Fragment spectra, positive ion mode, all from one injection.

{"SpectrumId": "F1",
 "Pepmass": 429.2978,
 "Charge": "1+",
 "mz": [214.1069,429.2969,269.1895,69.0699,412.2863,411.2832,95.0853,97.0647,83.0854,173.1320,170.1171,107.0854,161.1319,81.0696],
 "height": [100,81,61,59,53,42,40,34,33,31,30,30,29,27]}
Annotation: Ion C27H41O4+, likely [M+H]+ of C27H40O4; structure open. This scan alone may not settle the call. tR 0.2 min.
Candidates for C27H40O4 [M+H]+, with the chance of each: CC1C2C(CC3C4CCC5=CC(=O)CCC5(C)C4CCC32C)OC12CCC(C)(CO)O2 (in silico) (0.05); CC1C2C(CC3C4CC=C5CC(=O)CCC5(C)C4CCC32C)OC12CCC(C)(O)CO2 (0.04); CC(CCC1OC2CC3C4CCC5=CC(=O)CCC5(C)C4CCC3(C)C2C1C)C(=O)O (0.03); other (0.88)
Peak formulas, by exact mass: 429.2969: C27H41O4+ (precursor); 269.1895: C19H25O+ (loss of C8H16O3); 173.1320: C13H17+; 161.1319: C12H17+; 107.0854: C8H11+; 97.0647: C6H9O+; 95.0853: C7H11+; 83.0854: C6H11+; 81.0696: C6H9+; 69.0699: C5H9+

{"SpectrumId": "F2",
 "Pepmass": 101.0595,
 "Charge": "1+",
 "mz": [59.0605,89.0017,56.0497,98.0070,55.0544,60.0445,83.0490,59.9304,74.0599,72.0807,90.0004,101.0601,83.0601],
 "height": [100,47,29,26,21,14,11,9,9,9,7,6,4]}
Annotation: Ion C5H9O2+, likely [M+H]+ of C5H8O2; structure open. Some main peaks are unassigned, so the spectrum may be mixed. tR 0.2 min.

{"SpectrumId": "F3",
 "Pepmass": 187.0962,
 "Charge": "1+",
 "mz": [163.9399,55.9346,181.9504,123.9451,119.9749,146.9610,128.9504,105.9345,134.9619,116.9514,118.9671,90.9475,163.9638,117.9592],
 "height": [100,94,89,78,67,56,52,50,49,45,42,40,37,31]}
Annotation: Likely inorganic or metal-containing ion. tR 0.2 min.

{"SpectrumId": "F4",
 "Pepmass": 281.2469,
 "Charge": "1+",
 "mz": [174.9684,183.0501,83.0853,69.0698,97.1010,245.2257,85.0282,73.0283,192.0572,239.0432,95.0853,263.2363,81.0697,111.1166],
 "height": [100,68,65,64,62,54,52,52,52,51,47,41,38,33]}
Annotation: Composition C18H33O2+; not identified further. tR 0.2 min.
Peak formulas, by exact mass: 263.2363: C18H31O+ (loss of H2O); 245.2257: C18H29+ (loss of 2 H2O); 111.1166: C8H15+ (loss of C10H18O2); 97.1010: C7H13+ (loss of C11H20O2); 95.0853: C7H11+ (loss of C11H22O2); 85.0282: C4H5O2+ (loss of C14H28); 83.0853: C6H11+ (loss of C12H22O2); 81.0697: C6H9+; 73.0283: C3H5O2+; 69.0698: C5H9+

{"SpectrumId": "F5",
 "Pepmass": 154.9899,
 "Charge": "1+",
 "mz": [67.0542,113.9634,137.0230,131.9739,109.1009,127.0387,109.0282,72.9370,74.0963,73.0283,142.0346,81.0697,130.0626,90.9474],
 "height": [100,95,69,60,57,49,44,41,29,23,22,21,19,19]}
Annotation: Reads as iron adduct ion (FeC4H7N2O+). This scan alone may not settle the call. tR 0.2 min.

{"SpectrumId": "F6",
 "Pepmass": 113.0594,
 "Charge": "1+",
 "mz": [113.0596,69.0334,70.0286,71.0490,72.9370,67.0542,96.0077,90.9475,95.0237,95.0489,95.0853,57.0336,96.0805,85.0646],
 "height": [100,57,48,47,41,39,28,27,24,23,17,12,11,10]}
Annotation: Neutral losses: H2O to 95.0489, CO to 85.0646, C2H2O to 71.0490, CH2O2 to 67.0542. Small ions: 95.0489 C6H7O+, 85.0646 C5H9O+, 71.0490 C4H7O+, 70.0286 C3H4NO+, 69.0334 C4H5O+, 67.0542 C5H7+, 57.0336 C3H5O+. Formula: undetermined. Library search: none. tR 0.2 min.

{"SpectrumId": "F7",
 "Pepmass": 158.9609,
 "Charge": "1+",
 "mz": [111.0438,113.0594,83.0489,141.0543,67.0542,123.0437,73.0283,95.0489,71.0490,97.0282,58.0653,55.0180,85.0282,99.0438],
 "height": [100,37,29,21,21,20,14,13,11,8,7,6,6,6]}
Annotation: Reads as iron adduct ion (FeC3H5NO3+). This scan alone may not settle the call. tR 0.3 min.

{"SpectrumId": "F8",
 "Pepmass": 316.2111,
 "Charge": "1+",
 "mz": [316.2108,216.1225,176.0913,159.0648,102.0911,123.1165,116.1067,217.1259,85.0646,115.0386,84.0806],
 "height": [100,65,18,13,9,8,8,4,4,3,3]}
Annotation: [M+H]+ of C16H29NO5; best candidate, uncertain: COC(=O)CCC(=O)OCCN1C(C)(C)CC(O)CC1(C)C. tR 0.3 min.
Candidates for C16H29NO5 [M+H]+, with the chance of each: COC(=O)CCC(=O)OCCN1C(C)(C)CC(O)CC1(C)C (0.65); C=C(CC(=O)OC)OOCCN1C(C)(C)CC(O)CC1(C)C (0.06); COC(=O)CCC(=O)OCCN1C(C)(C)CCC(O)C1(C)C (0.03); other (0.26)
Peak formulas, by exact mass: 316.2108: C16H30NO5+ (precursor); 216.1225: C10H18NO4+ (loss of C6H12O); 176.0913: C7H14NO4+ (loss of C9H16O); 159.0648: C7H11O4+ (loss of C9H19NO); 123.1165: C9H15+ (loss of C7H15NO5); 116.1067: C6H14NO+; 115.0386: C5H7O3+; 102.0911: C5H12NO+; 85.0646: C5H9O+; 84.0806: C5H10N+

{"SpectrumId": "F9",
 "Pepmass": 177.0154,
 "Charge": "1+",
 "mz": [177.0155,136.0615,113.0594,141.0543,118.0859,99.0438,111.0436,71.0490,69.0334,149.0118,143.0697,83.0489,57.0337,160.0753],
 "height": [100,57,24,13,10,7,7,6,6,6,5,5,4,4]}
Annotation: Composition C7H6NaO4+; not identified further. This ion alone may not settle the call. tR 0.3 min.

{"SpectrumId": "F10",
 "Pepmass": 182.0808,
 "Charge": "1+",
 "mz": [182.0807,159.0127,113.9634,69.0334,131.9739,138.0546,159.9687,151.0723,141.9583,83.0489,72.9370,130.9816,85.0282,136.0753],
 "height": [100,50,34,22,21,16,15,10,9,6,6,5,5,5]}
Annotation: Composition C9H12NO3+; not identified further. This scan alone may not settle the call. tR 0.3 min.

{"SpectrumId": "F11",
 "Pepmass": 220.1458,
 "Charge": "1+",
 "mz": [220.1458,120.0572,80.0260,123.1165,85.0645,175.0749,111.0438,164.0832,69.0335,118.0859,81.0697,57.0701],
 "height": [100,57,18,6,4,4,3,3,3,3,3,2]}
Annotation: Ion C11H23ClNO+, likely [M+H]+ of C11H22ClNO; structure open. tR 0.3 min.
Candidates for C11H22ClNO [M+H]+, with the chance of each: CC1(C)CC(O)CC(C)(C)N1CCCl (in silico) (0.17); other (0.83)
Peak formulas, by exact mass: 220.1458: C11H23ClNO+ (precursor); 164.0832: C7H15ClNO+ (loss of C4H8); 123.1165: C9H15+ (loss of C2H8ClNO); 120.0572: C5H11ClN+ (loss of C6H12O); 85.0645: C5H9O+ (loss of C6H14ClN); 81.0697: C6H9+ (loss of C5H14ClNO); 80.0260: C2H7ClN+ (loss of C9H16O); 69.0335: C4H5O+ (loss of C7H18ClN); 57.0701: C4H9+ (loss of C7H14ClNO)

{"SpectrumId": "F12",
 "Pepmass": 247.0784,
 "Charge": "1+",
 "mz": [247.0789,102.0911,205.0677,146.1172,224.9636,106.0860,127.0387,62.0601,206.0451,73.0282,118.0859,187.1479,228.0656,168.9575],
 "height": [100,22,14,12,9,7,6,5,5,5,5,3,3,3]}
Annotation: Composition C8H16NaO7+; not identified further. This ion alone may not settle the call. tR 0.3 min.

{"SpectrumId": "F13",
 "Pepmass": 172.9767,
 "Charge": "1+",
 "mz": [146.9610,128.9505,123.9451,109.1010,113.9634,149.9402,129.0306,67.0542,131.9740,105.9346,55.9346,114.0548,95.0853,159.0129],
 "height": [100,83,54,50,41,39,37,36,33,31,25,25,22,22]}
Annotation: Reads as iron adduct ion (FeC4H7NO3+). tR 0.3 min.

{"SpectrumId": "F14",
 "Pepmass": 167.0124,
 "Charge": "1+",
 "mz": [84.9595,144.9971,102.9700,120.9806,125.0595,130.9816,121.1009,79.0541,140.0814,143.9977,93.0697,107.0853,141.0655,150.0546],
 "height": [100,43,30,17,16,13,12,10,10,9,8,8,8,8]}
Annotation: Likely inorganic or metal-containing ion. This scan alone may not settle the call. tR 0.3 min.

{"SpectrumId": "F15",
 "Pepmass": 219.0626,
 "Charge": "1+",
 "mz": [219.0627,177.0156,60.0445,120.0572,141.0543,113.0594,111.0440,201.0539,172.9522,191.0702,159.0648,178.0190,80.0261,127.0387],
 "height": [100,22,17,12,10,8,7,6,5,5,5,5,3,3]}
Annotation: Neutral losses: C3H6 to 177.0156. Small ions: 141.0543 C7H9O3+, 127.0387 C6H7O3+, 113.0594 C6H9O2+, 111.0440 C6H7O2+, 60.0445 C2H6NO+. Formula: undetermined. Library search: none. tR 0.4 min.

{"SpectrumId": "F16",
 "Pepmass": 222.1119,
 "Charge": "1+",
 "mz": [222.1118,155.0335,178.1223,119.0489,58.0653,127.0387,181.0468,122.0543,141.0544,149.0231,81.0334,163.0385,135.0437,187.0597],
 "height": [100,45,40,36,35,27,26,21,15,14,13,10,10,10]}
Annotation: Ion C12H16NO3+, likely [M+H]+ of C12H15NO3; structure open. tR 0.4 min.
Peak formulas, by exact mass: 222.1118: C12H16NO3+ (precursor); 178.1223: C11H16NO+ (loss of CO2); 163.0385: C9H7O3+ (loss of C3H9N); 149.0231: C8H5O3+ (loss of C4H11N); 141.0544: C7H9O3+ (loss of C5H7N); 135.0437: C8H7O2+ (loss of C4H9NO); 127.0387: C6H7O3+ (loss of C6H9N); 119.0489: C8H7O+ (loss of C4H9NO2); 81.0334: C5H5O+ (loss of C7H11NO2); 58.0653: C3H8N+ (loss of C9H8O3)

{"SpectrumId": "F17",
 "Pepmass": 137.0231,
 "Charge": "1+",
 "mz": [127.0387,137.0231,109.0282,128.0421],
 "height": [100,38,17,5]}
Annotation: Composition C7H5O3+; not identified further. Some main peaks are unassigned, so the spectrum may be mixed. tR 0.4 min.

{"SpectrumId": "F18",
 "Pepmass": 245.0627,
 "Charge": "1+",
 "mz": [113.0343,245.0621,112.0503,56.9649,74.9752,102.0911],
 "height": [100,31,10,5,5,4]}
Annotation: Ion formula probably C8H14NaO7+. This ion alone may not settle the call. Some main peaks are unassigned, so the spectrum may be mixed. tR 0.4 min.

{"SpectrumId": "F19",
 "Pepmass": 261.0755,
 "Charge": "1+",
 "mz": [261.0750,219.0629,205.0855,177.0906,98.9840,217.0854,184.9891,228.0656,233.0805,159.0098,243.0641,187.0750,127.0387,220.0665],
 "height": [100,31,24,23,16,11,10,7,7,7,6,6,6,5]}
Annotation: Composition C14H13O5+; not identified further. This scan alone may not settle the call. tR 0.4 min.

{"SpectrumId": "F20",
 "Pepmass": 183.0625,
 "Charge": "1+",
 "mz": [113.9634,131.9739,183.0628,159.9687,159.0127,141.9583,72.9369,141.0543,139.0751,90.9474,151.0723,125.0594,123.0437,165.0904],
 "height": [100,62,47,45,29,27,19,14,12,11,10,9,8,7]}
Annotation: Ion C7H12NaO4+, likely [M+Na]+ of C7H12O4; structure open. Some main peaks are unassigned, so the spectrum may be mixed. tR 0.4 min.

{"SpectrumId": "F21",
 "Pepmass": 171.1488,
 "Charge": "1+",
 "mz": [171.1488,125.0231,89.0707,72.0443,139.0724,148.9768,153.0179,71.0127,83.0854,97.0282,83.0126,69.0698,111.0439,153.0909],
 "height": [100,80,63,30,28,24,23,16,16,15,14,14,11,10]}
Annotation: Ion formula probably C9H19N2O+. tR 0.4 min.

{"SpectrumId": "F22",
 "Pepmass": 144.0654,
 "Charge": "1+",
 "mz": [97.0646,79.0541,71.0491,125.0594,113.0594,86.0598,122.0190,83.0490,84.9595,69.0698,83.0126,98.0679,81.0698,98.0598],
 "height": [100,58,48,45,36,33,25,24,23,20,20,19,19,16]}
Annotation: Composition C6H10NO3+; not identified further. tR 0.4 min.

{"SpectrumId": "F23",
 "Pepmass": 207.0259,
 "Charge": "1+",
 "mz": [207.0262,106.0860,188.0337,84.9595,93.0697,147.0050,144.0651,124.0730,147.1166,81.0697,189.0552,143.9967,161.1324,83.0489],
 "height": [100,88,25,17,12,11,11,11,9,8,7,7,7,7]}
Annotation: Composition C8H8NaO5+; not identified further. This ion alone may not settle the call. tR 0.4 min.

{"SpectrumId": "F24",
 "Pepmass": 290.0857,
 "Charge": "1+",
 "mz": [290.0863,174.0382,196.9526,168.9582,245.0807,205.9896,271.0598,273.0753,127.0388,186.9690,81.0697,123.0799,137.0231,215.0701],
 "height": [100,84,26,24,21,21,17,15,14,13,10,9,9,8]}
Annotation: Reads as calcium adduct ion (CaC11H22O4S+). tR 0.4 min.

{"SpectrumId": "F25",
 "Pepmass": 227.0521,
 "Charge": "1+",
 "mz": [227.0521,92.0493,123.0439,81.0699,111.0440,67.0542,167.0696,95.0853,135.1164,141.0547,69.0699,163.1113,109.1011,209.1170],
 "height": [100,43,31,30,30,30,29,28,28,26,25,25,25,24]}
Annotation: Composition C8H12NaO6+; not identified further. This ion alone may not settle the call. tR 0.4 min.
Peak formulas, by exact mass: 227.0521: C8H12NaO6+ (precursor); 141.0547: C7H9O3+ (loss of CH3NaO3); 123.0439: C7H7O2+ (loss of CH5NaO4); 111.0440: C6H7O2+ (loss of C2H5NaO4); 81.0699: C6H9+ (loss of C2H3NaO6); 69.0699: C5H9+ (loss of C3H3NaO6); 67.0542: C5H7+ (loss of C3H5NaO6)

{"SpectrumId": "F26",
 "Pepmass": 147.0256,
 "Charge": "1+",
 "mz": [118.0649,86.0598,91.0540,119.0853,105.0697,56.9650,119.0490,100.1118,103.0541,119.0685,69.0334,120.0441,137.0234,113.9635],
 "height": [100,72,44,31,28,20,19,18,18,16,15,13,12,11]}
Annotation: Formula: undetermined. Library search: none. tR 0.4 min.

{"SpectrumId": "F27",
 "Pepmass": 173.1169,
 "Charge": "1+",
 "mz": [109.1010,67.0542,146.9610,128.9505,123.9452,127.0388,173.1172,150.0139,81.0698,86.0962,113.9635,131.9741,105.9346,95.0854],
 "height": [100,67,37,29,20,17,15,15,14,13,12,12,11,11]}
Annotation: Neutral losses: CH2O2 + H2O to 109.1010. Small ions: 109.1010 C8H13+, 95.0854 C7H11+, 81.0698 C6H9+, 67.0542 C5H7+. Formula: undetermined. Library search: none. tR 0.4 min.

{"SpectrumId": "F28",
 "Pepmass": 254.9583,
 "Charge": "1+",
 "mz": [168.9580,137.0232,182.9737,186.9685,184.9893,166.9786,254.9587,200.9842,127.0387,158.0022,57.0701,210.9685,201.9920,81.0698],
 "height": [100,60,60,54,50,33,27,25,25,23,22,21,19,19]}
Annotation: Reads as iron adduct ion (FeC8H7O6+). tR 0.4 min.

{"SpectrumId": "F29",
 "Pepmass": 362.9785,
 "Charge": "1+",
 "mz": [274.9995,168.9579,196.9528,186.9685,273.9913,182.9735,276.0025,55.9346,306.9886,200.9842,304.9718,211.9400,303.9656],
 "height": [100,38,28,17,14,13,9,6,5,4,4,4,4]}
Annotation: Likely inorganic or metal-containing ion. tR 0.4 min.

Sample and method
Organism: Alternaria
Acquired on: Q Exactive
Method: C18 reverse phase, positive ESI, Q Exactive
Material: fungal culture extract
Time: 3 weeks
Extract: ethyl acetate
Study: Chemical and Genetic Fungal Diversity
Keywords: LCMS, ALTERNARIA
